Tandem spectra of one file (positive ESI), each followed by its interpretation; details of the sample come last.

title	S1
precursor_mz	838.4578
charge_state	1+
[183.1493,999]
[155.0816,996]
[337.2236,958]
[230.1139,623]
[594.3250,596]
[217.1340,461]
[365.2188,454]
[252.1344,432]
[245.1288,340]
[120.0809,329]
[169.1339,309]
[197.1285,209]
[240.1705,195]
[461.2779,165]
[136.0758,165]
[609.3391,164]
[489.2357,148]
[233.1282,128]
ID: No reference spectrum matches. No formula scored well. Fragments with one fitting formula: 169.1339 C9H17N2O+, 155.0816 C7H11N2O2+, 136.0758 C8H10NO+, 120.0809 C8H10N+. Often a marker: 136.0758 (tyrosine immonium), 120.0809 (phenylalanine immonium); isomers are possible. tR 2.5 min.

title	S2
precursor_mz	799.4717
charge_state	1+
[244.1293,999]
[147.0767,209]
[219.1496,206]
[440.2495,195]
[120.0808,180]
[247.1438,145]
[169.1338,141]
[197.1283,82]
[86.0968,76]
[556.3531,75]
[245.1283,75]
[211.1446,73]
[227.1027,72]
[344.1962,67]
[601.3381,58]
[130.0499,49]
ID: C40H63N8O9+; most likely C40H62N8O9 as [M+H]+. No structure assigned. This scan alone may not settle the call. Confidence 0.80. tR 2.9 min.
Annotated peaks: 86.0968 = C5H12N+ | 120.0808 = C8H10N+ | 130.0499 = C5H8NO3+ | 147.0767 = C5H11N2O3+ | 169.1338 = C9H17N2O+ | 197.1283 = C10H17N2O2+ | 211.1446 = C11H19N2O2+ | 219.1496 = C13H19N2O+ | 227.1027 = C10H15N2O4+ | 244.1293 = C10H18N3O4+ | 245.1283 = C14H17N2O2+ | 247.1438 = C14H19N2O2+ | 344.1962 = C19H26N3O3+ | 440.2495 = C20H34N5O6+ | 556.3531 = C35H46N3O3+ | 601.3381 = C34H49O9+

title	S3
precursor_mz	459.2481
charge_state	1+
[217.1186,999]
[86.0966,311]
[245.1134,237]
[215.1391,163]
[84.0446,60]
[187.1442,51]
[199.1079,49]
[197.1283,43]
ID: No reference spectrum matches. Tentative formulas, best first: C25H35N2O6+ (score 0.25, explains 100%). Fragments with one fitting formula: 86.0966 C5H12N+, 84.0446 C4H6NO+. Often a marker: 86.0966 (leucine or isoleucine immonium); isomers are possible. tR 1.6 min.

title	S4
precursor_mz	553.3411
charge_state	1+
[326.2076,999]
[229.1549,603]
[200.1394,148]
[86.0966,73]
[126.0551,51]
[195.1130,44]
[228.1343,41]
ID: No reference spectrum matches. No formula scored well. Fragments with one fitting formula: 126.0551 C6H8NO2+, 86.0966 C5H12N+. tR 2.5 min.

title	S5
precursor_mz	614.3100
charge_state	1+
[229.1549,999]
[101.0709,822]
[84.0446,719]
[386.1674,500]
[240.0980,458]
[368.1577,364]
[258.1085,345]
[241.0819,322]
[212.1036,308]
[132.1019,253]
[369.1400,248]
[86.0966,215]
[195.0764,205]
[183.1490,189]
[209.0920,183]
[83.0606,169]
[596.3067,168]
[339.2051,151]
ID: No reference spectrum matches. No formula scored well. Fragments with one fitting formula: 132.1019 C6H14NO2+, 101.0709 C4H9N2O+, 86.0966 C5H12N+, 84.0446 C4H6NO+, 83.0606 C4H7N2+. Often a marker: 86.0966 (leucine or isoleucine immonium), 84.0446 (glutamate or glutamine fragment); isomers are possible. tR 1.6 min.

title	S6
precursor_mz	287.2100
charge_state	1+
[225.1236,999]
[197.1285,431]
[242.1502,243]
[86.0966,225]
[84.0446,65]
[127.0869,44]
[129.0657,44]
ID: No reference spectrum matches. No formula scored well. Fragments with one fitting formula: 86.0966 C5H12N+, 84.0446 C4H6NO+. Often a marker: 86.0966 (leucine or isoleucine immonium); isomers are possible. tR 1.2 min.

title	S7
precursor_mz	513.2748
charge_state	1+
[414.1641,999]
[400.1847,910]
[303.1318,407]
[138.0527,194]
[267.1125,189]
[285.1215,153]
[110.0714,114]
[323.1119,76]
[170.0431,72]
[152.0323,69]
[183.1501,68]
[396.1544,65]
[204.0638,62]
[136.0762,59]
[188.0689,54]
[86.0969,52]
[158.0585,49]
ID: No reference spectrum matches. No formula scored well. Fragments with one fitting formula: 136.0762 C8H10NO+, 110.0714 C5H8N3+, 86.0969 C5H12N+. tR 2.4 min.

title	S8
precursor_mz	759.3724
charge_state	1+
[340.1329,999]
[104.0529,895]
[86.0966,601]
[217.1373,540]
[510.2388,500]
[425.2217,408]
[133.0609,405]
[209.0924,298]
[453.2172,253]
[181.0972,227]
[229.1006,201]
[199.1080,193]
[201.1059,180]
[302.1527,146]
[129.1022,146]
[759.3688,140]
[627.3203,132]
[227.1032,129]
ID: Ion formula probably C32H55N8O11S+. Confidence 0.64. tR 2.2 min.
Possible structures for C32H54N8O11S [M+H]+ (probability): 0.16 CSCCC(NC(=O)C1CCCN1C(=O)C(N)CCC(=O)O)C(=O)NC(CC(C)C)C(=O)NCC(=O)NC(C(=O)NC(CC(N)=O)C(=O)O)C(C)C (in silico) | 0.84 none of these
Annotated peaks: 86.0966 = C5H12N+ | 104.0529 = C4H10NS+ | 129.1022 = C6H13N2O+ | 133.0609 = C4H9N2O3+ | 217.1373 = C10H21N2OS+ | 759.3688 = C32H55N8O11S+ (precursor)

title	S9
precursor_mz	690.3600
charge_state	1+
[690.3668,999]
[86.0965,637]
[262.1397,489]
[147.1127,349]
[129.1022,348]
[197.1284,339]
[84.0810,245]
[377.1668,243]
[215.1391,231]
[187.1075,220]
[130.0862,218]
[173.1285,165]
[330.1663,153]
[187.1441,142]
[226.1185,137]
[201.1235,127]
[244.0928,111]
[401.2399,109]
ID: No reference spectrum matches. Tentative formulas, best first: C35H52N3O11+ (score 0.16, explains 100%). Fragments with one fitting formula: 173.1285 C8H17N2O2+, 147.1127 C6H15N2O2+, 130.0862 C6H12NO2+, 129.1022 C6H13N2O+, 86.0965 C5H12N+, 84.0810 C5H10N+. Often a marker: 86.0965 (leucine or isoleucine immonium), 84.0810 (lysine or pipecolate immonium); isomers are possible. tR 1.1 min.

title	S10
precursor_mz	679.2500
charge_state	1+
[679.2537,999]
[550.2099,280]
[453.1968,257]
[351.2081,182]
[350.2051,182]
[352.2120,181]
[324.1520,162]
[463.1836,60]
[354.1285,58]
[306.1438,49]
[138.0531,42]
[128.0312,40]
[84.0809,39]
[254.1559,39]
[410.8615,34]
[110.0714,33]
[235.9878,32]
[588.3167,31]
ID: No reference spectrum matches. No formula scored well. Fragments with one fitting formula: 110.0714 C5H8N3+, 84.0809 C5H10N+. tR 1.8 min.

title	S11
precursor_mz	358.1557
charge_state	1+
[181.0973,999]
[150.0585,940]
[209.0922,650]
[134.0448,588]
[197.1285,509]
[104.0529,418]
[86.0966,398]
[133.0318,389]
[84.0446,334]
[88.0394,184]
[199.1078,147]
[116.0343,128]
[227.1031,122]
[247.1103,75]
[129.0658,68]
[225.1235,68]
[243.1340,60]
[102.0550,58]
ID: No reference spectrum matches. No formula scored well. Fragments with one fitting formula: 129.0658 C5H9N2O2+, 116.0343 C4H6NO3+, 102.0550 C4H8NO2+, 88.0394 C3H6NO2+, 86.0966 C5H12N+, 84.0446 C4H6NO+. Often a marker: 86.0966 (leucine or isoleucine immonium), 84.0446 (glutamate or glutamine fragment); isomers are possible. tR 1.7 min.

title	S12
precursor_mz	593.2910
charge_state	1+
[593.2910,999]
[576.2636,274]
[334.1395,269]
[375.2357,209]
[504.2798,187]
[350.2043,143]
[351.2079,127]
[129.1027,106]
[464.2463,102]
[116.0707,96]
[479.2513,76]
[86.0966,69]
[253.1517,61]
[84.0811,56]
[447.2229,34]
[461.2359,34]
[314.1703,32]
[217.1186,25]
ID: C25H42N6NaO9+; most likely C25H42N6O9 as [M+Na]+. No structure assigned. This scan alone may not settle the call. Confidence 0.91. tR 1.8 min.
Annotated peaks: 84.0811 = C5H10N+ | 86.0966 = C5H12N+ | 116.0707 = C5H10NO2+ | 129.1027 = C6H13N2O+ | 217.1186 = C9H17N2O4+ | 334.1395 = C16H20N3O5+ | 351.2079 = C22H27N2O2+ | 479.2513 = C23H35N4O7+ | 504.2798 = C23H39N5NaO6+ (C2H3NO3 lost) | 576.2636 = C25H39N5NaO9+ (NH3 lost) | 593.2910 = C25H42N6NaO9+ (precursor)

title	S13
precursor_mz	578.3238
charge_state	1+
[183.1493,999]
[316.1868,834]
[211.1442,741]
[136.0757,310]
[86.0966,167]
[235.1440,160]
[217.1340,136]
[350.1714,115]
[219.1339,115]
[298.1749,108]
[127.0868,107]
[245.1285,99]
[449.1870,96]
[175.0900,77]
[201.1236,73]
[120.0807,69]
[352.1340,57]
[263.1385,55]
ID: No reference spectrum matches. No formula scored well. Fragments with one fitting formula: 136.0757 C8H10NO+, 127.0868 C6H11N2O+, 120.0807 C8H10N+, 86.0966 C5H12N+. Often a marker: 136.0757 (tyrosine immonium), 86.0966 (leucine or isoleucine immonium); isomers are possible. tR 2.1 min.

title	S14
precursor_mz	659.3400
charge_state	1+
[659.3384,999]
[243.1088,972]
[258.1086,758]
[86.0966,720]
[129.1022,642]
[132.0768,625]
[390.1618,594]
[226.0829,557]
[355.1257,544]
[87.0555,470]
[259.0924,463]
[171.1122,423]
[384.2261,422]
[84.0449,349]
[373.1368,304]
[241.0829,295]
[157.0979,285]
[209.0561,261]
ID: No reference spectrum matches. Tentative formulas, best first: C32H47N6O9+ (score 0.22, explains 92%). Fragments with one fitting formula: 129.1022 C6H13N2O+, 87.0555 C3H7N2O+, 86.0966 C5H12N+, 84.0449 C4H6NO+. Often a marker: 86.0966 (leucine or isoleucine immonium), 84.0449 (glutamate or glutamine fragment); isomers are possible. tR 1.5 min.

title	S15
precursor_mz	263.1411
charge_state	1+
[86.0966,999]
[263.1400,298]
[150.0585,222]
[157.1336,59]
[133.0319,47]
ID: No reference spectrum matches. No formula scored well. Fragments with one fitting formula: 157.1336 C8H17N2O+, 86.0966 C5H12N+. Often a marker: 86.0966 (leucine or isoleucine immonium); isomers are possible. tR 1.4 min.

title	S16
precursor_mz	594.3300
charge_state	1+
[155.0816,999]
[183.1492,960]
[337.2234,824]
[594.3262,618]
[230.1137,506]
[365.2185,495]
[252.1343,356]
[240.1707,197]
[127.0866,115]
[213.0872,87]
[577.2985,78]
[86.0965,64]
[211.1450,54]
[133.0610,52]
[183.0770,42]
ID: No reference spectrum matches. No formula scored well. Fragments with one fitting formula: 155.0816 C7H11N2O2+, 127.0866 C6H11N2O+, 86.0965 C5H12N+. tR 1.9 min.

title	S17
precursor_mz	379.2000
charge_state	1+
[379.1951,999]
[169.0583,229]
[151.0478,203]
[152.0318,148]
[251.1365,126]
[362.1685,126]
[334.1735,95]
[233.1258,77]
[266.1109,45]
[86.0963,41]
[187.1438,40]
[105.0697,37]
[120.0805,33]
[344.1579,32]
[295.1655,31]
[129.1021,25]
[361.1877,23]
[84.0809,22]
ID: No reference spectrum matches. No formula scored well. Fragments with one fitting formula: 129.1021 C6H13N2O+, 120.0805 C8H10N+, 105.0697 C8H9+, 86.0963 C5H12N+, 84.0809 C5H10N+. Often a marker: 86.0963 (leucine or isoleucine immonium); isomers are possible. tR 0.6 min.

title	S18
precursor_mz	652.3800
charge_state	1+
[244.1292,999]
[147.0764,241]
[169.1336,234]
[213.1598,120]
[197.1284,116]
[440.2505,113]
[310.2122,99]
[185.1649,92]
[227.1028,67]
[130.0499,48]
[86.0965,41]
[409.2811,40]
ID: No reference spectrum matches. Tentative formulas, best first: C33H54N3O10+ (score 0.53, explains 100%). If C33H54N3O10+: main product ions: 440.2505 C19H38NO10+, 409.2811 C20H41O8+, 310.2122 C16H28N3O3+, 244.1292 C10H18N3O4+, 227.1028 C10H15N2O4+, 213.1598 C11H21N2O2+, 197.1284 C10H17N2O2+, 185.1649 C10H21N2O+, 169.1336 C9H17N2O+, 147.0764 C5H11N2O3+, 130.0499 C5H8NO3+, 86.0965 C5H12N+. tR 2.2 min.

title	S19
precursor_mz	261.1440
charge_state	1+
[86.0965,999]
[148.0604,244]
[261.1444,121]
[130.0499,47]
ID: [M+H]+ of C11H20N2O5; probably Leu-Glu, CC(C)CC(N)C(=O)NC(CCC(=O)O)C(=O)O or a near isomer. Confidence 0.88. tR 0.5 min.
Possible structures for C11H20N2O5 [M+H]+ (probability): 0.88 Leu-Glu, CC(C)CC(N)C(=O)NC(CCC(=O)O)C(=O)O | 0.12 none of these
Annotated peaks: 86.0965 = C5H12N+ | 130.0499 = C5H8NO3+ | 148.0604 = C5H10NO4+ | 261.1444 = C11H21N2O5+ (precursor)

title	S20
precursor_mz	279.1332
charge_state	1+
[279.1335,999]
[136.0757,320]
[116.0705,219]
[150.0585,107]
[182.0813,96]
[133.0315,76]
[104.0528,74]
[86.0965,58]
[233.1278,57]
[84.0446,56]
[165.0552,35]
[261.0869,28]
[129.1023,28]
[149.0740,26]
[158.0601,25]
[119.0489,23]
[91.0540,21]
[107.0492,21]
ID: [M+H]+ of C14H18N2O4; a weak lead is tyrosyl-proline, NC(Cc1ccc(O)cc1)C(=O)N1CCCC1C(=O)O or something close to it. Class: Carboxylic acids and derivatives. Confidence 0.50. tR 0.6 min.
Possible structures for C14H18N2O4 [M+H]+ (probability): 0.50 tyrosyl-proline, NC(Cc1ccc(O)cc1)C(=O)N1CCCC1C(=O)O | 0.03 prolyltyrosine, O=C(O)C(Cc1ccc(O)cc1)NC(=O)C1CCCN1 | 0.47 none of these
Annotated peaks: 84.0446 = C4H6NO+ | 86.0965 = C5H12N+ | 91.0540 = C7H7+ | 107.0492 = C7H7O+ | 116.0705 = C5H10NO2+ | 119.0489 = C8H7O+ | 129.1023 = C6H13N2O+ | 136.0757 = C8H10NO+ | 158.0601 = C10H8NO+ | 165.0552 = C9H9O3+ | 182.0813 = C9H12NO3+ (C5H7NO lost) | 233.1278 = C13H17N2O2+ (CH2O2 lost) | 279.1335 = C14H19N2O4+ (precursor)

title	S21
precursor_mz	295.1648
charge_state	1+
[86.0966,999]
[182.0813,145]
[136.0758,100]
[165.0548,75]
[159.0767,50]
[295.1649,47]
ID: [M+H]+ of C15H22N2O4; a weak lead is H-Leu-Tyr-OH, CC(C)CC(N)C(=O)NC(Cc1ccc(O)cc1)C(=O)O or something close to it. Class: Carboxylic acids and derivatives. Confidence 0.65. tR 1.5 min.
Possible structures for C15H22N2O4 [M+H]+ (probability): 0.65 H-Leu-Tyr-OH, CC(C)CC(N)C(=O)NC(Cc1ccc(O)cc1)C(=O)O | 0.11 Ile-Tyr, CCC(C)C(N)C(=O)NC(Cc1ccc(O)cc1)C(=O)O | 0.24 none of these
Annotated peaks: 86.0966 = C5H12N+ | 136.0758 = C8H10NO+ | 159.0767 = C6H11N2O3+ | 165.0548 = C9H9O3+ | 182.0813 = C9H12NO3+ | 295.1649 = C15H23N2O4+ (precursor)

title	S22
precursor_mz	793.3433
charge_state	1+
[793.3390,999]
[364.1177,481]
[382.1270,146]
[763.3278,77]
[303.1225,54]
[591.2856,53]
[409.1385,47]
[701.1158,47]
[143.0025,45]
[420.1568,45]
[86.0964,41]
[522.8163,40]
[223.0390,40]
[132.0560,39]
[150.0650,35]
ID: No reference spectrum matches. No formula scored well. Fragments with one fitting formula: 132.0560 C7H6N3+, 86.0964 C5H12N+. tR 2.4 min.

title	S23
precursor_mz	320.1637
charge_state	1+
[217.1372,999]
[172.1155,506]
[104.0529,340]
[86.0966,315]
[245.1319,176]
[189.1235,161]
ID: [M+H]+ of C13H25N3O4S; a weak lead is Met-Leu-Gly, CSCCC(N)C(=O)NC(CC(C)C)C(=O)NCC(=O)O or something close to it. Class: Carboxylic acids and derivatives. Confidence 0.51. tR 1.2 min.
Possible structures for C13H25N3O4S [M+H]+ (probability): 0.19 Met-Leu-Gly, CSCCC(N)C(=O)NC(CC(C)C)C(=O)NCC(=O)O | 0.11 Met-Ile-Gly, CCC(C)C(NC(=O)C(N)CCSC)C(=O)NCC(=O)O | 0.70 none of these
Annotated peaks: 86.0966 = C5H12N+ | 104.0529 = C4H10NS+ | 172.1155 = C9H18NS+ | 189.1235 = C8H17N2O3+ | 217.1372 = C10H21N2OS+ | 245.1319 = C11H21N2O2S+ (C2H5NO2 lost)

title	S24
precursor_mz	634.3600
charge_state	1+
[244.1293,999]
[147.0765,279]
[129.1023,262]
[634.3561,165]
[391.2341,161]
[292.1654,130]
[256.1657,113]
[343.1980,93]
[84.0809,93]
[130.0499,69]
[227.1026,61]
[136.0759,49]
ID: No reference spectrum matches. Tentative formulas, best first: C35H48N5O6+ (score 0.13, explains 100%). Fragments with one fitting formula: 147.0765 C5H11N2O3+, 130.0499 C5H8NO3+, 129.1023 C6H13N2O+, 84.0809 C5H10N+. tR 1.6 min.

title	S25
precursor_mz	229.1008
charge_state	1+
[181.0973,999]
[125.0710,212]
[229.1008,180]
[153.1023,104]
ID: [M+H]+ of C10H16N2O2S; a weak lead is cyclo(methionylpropyl), CSCCC1NC(=O)C2CCCN2C1=O or something close to it. Confidence 0.59. tR 1.7 min.
Possible structures for C10H16N2O2S [M+H]+ (probability): 0.59 cyclo(methionylpropyl), CSCCC1NC(=O)C2CCCN2C1=O | 0.41 none of these
Annotated peaks: 125.0710 = C6H9N2O+ | 153.1023 = C8H13N2O+ (C2H4OS lost) | 181.0973 = C9H13N2O2+ (CH4S lost) | 229.1008 = C10H17N2O2S+ (precursor)

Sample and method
Listed for the study as a whole: Pseudomonas, Bacillus
Acquired on: Q Exactive
Medium: LB
Time: 24 hours
Title: Pseud Bac timecourse
